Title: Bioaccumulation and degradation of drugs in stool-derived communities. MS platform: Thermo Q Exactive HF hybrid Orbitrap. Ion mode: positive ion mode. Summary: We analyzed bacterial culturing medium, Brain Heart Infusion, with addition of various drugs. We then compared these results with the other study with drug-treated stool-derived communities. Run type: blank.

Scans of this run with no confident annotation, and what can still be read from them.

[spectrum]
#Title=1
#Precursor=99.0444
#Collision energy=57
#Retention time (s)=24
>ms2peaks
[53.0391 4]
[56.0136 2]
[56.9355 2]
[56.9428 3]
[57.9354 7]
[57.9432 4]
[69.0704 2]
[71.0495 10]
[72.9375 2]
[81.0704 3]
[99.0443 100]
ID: Likely formula C5H6O2 ([M+H]+, ion C5H7O2+).

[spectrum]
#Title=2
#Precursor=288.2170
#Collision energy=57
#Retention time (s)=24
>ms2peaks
[67.0548 39] C5H7+
[72.9376 51]
[81.0703 35] C6H9+
[95.0859 33] C7H11+
[97.0652 42] C6H9O+
[107.0858 36] C8H11+
[109.1013 57] C8H13+
[111.0807 32] C7H11O+
[113.0598 52] C6H9O2+
[149.1326 52] C11H17+
[208.8826 36]
[226.8935 100]
[235.1684 35]
[253.1438 46]
[253.1800 61] C15H25O3+
[264.8731 74]
[271.1907 48] C15H27O4+
[282.8836 58]
ID: The ion is C15H30NO4+. (p = 0.94) The spectrum may be mixed.

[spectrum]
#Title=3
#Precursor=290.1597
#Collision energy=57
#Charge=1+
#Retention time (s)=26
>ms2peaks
[57.9354 13]
[79.0548 14] C6H7+
[81.0704 20] C6H9+
[101.0601 27] C5H9O2+
[109.0652 38] C7H9O+
[111.0443 22] C6H7O2+
[121.1013 20] C9H13+
[123.0807 25] C8H11O+
[127.0755 27] C7H11O2+
[139.1120 19] C9H15O+
[167.1068 16] C10H15O2+
[169.0860 100] C9H13O3+
[185.1172 28] C10H17O3+
[227.1279 54] C12H19O4+
[255.1226 15] C13H19O5+
[273.1333 44] C13H21O6+
[284.8840 15]
[290.1598 32] C13H24NO6+ precursor
ID: Likely formula C13H20O6 ([M+NH4]+, ion C13H24NO6+). (p = 0.88).
Chance of each structure for C13H20O6 [M+NH4]+: 0.05 6,8-dioxotridecanedioic acid, O=C(O)CCCCC(=O)CC(=O)CCCCC(=O)O; 0.03 CCC1CC(=O)OC(C)CC(=O)OC(C)CC(=O)O1; 0.03 CC(C)(CC(=O)CC(=O)CC(C)(C)C(=O)O)C(=O)O (in silico); 0.89 none of these

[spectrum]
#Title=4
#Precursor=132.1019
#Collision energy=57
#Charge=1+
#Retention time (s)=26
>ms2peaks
[57.0578 1]
[58.9084 1]
[69.0705 7] C5H9+
[86.0968 100] C5H12N+
[90.9037 1]
[132.1026 2] C6H14NO2+ precursor
ID: Likely formula C6H13NO2 ([M+H]+, ion C6H14NO2+). (p = 0.84).
Chance of each structure for C6H13NO2 [M+H]+: 0.30 Leucine, CC(C)CC(N)C(=O)O; 0.03 Norleucine, CCCCC(N)C(=O)O; 0.67 none of these

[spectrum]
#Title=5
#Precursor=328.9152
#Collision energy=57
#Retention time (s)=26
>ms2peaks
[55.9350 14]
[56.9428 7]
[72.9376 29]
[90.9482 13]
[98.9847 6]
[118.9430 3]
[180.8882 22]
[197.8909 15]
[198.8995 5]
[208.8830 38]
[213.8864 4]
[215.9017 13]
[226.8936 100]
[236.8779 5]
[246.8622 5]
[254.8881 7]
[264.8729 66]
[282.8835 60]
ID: Reads as inorganic or metal-containing ion. (p = 0.80)

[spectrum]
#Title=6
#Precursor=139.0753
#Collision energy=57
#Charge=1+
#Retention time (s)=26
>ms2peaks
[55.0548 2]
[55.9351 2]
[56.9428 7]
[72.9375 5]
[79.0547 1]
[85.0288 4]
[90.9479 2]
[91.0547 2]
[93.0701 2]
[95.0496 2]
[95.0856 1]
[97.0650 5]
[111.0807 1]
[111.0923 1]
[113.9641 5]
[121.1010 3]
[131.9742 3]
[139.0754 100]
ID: Neutral losses: C2H2O to 97.0650, CH2O2 to 93.0701. Low-mass fragments fit 111.0807 C7H11O+, 97.0650 C6H9O+, 95.0856 C7H11+, 95.0496 C6H7O+, 93.0701 C7H9+, 91.0547 C7H7+, 85.0288 C4H5O2+, 79.0547 C6H7+, 55.0548 C4H7+. No formula scored well. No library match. The spectrum may be mixed.

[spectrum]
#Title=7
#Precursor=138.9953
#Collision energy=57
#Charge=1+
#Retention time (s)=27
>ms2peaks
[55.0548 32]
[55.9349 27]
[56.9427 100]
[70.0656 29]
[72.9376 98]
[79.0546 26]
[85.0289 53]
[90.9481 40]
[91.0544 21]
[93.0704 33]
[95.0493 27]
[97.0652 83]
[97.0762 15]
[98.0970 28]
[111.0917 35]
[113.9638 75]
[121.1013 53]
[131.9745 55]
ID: No formula scored well. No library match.

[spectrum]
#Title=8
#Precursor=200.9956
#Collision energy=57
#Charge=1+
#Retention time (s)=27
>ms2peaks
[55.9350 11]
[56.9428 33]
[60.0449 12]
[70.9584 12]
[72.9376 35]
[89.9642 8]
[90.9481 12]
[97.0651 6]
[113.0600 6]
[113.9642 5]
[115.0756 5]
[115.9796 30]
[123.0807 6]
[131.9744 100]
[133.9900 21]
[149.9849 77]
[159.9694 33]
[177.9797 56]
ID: Reads as inorganic or metal-containing ion. (p = 0.80)

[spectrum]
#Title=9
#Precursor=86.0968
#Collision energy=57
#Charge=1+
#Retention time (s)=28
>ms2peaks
[56.0500 13] C3H6N+
[57.0579 26]
[58.0655 9] C3H8N+
[69.0340 27]
[69.0704 45] C5H9+
[71.0738 4]
[86.0968 100] C5H12N+ precursor
ID: Likely formula C5H11N ([M+H]+, ion C5H12N+). (p = 0.79).
Chance of each structure for C5H11N [M+H]+: 0.07 pentan-2-imine, CCCC(C)=N; 0.07 Piperidine, C1CCNCC1; 0.86 none of these

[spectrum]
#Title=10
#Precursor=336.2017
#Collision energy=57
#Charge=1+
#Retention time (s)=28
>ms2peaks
[55.0548 16] C4H7+
[59.0499 24] C3H7O+
[69.0703 14] C5H9+
[79.0547 17] C6H7+
[81.0703 27] C6H9+
[95.0857 30] C7H11+
[97.0651 88] C6H9O+
[99.0442 15] C5H7O2+
[101.0599 100] C5H9O2+
[109.0651 55] C7H9O+
[111.0444 30] C6H7O2+
[115.0756 78] C6H11O2+
[123.0807 90] C8H11O+
[125.0598 33] C7H9O2+
[127.0755 17] C7H11O2+
[157.0860 20] C8H13O3+
[169.0858 72] C9H13O3+
[251.1275 25]
ID: Likely formula C15H26O7 ([M+NH4]+, ion C15H30NO7+). (p = 0.87)

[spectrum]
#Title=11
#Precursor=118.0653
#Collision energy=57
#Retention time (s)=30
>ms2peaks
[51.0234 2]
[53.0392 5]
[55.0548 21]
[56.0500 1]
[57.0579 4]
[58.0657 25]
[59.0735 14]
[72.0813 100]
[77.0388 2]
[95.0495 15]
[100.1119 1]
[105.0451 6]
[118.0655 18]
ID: The ion is C8H8N+. Some main peaks are unassigned, so the spectrum may be mixed. The spectrum may be mixed.

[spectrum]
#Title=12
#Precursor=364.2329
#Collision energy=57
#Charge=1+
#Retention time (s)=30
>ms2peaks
[71.8775 47]
[73.0118 42]
[97.0654 100] C6H9O+
[101.0596 84] C5H9O2+
[123.0813 76] C8H11O+
[246.1740 51]
ID: Ion formula probably C17H34NO7+. Another ion of the same compound would help confirm this. (p = 0.87)

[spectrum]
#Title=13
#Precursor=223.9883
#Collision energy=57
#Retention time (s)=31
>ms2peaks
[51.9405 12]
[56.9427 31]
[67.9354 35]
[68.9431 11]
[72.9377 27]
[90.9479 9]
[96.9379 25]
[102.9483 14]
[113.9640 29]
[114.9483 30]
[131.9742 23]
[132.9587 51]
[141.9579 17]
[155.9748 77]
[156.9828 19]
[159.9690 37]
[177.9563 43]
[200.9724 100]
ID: Reads as inorganic or metal-containing ion. (p = 0.80) The spectrum may be mixed.

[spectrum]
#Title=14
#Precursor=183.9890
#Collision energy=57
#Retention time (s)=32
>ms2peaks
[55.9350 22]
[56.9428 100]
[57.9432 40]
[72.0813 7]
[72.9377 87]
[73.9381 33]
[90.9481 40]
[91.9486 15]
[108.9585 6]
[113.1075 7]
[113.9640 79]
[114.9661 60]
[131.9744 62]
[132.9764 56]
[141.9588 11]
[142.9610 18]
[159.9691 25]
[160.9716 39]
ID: Reads as inorganic or metal-containing ion. (p = 0.80)

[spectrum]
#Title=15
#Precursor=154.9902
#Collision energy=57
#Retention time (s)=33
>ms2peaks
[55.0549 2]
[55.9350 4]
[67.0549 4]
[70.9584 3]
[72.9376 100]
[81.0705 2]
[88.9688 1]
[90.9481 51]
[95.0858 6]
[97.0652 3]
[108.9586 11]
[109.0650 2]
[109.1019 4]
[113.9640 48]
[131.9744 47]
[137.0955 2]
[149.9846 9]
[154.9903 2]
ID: Reads as inorganic or metal-containing ion. (p = 0.80)

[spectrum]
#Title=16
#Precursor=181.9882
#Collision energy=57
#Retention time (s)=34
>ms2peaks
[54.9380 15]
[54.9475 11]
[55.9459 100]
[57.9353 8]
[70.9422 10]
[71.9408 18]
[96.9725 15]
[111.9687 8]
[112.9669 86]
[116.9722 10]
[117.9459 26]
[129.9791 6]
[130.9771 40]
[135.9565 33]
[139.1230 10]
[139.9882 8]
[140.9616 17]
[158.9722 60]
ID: Reads as inorganic or metal-containing ion. (p = 0.80)

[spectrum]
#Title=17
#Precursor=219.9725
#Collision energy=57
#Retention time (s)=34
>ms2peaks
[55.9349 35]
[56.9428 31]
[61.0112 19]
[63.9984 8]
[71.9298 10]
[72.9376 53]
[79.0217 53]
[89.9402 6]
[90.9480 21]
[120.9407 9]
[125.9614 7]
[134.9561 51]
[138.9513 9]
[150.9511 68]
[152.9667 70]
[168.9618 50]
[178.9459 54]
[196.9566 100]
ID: Reads as inorganic or metal-containing ion. (p = 0.80)

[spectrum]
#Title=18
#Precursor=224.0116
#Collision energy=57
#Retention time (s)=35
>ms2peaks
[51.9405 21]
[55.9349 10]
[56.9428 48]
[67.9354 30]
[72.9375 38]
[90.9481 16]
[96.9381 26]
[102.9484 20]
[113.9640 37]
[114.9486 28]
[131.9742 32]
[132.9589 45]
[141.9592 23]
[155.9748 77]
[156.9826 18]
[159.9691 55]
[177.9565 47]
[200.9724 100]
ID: Reads as inorganic or metal-containing ion. (p = 0.80)

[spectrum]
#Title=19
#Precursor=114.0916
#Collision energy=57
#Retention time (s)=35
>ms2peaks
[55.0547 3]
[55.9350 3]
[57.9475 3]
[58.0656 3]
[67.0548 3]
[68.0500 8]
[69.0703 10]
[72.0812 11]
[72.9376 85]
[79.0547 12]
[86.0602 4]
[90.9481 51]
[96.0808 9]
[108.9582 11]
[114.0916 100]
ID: Likely formula C6H11NO ([M+H]+, ion C6H12NO+). Some main peaks are unassigned, so the spectrum may be mixed. The spectrum may be mixed.

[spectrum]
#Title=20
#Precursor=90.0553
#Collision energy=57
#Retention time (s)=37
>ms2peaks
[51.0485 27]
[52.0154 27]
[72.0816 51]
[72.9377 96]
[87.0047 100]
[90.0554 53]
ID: The ion is C3H8NO2+. This scan alone may not settle the call. Some main peaks are unassigned, so the spectrum may be mixed.

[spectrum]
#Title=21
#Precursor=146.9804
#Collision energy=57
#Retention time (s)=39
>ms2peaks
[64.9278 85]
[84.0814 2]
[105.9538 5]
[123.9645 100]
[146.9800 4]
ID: Reads as inorganic or metal-containing ion. (p = 0.80)

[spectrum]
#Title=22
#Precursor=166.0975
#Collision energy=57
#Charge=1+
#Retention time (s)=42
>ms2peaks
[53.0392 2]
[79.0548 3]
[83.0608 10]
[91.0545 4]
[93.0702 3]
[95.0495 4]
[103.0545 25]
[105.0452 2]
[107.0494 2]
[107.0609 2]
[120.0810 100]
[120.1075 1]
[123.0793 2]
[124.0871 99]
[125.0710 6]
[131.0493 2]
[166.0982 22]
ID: Likely formula C8H11N3O ([M+H]+, ion C8H12N3O+).

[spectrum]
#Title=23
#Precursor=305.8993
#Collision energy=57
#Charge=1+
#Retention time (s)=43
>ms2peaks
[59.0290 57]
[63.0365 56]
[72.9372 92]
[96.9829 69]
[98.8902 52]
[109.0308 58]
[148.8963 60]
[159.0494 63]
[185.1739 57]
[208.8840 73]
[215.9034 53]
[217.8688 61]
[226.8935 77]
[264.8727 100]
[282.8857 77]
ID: Reads as inorganic or metal-containing ion. (p = 0.65)

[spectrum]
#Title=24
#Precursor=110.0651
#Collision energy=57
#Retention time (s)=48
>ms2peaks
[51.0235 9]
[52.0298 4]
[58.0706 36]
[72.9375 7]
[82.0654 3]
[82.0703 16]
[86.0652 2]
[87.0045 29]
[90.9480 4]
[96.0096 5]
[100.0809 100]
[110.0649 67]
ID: No formula scored well. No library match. The spectrum may be mixed.

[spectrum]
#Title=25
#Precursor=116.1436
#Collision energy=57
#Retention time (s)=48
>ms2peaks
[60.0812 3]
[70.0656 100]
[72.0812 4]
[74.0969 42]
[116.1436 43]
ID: Likely formula C7H17N ([M+H]+, ion C7H18N+). Some main peaks are unassigned, so the spectrum may be mixed.
